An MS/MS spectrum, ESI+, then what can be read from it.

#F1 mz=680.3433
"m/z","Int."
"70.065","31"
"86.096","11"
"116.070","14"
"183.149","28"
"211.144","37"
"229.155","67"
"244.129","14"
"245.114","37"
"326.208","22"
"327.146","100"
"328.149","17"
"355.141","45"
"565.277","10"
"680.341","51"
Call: Low-mass fragments fit 116.070 C5H10NO2+, 86.096 C5H12N+, 70.065 C4H8N+. Possible markers: 70.065 (proline immonium). Formula: undetermined. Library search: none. Observed at 7.9 min.

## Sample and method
Organism: Burkholderia
Acquired on: impact
Run details: strain: Burkholderia cenocepacia J2315; medium: LB; genotype: hmgA variant; extract: solid-phase extraction
Study: Burkholderia trimethoprim LB
Repository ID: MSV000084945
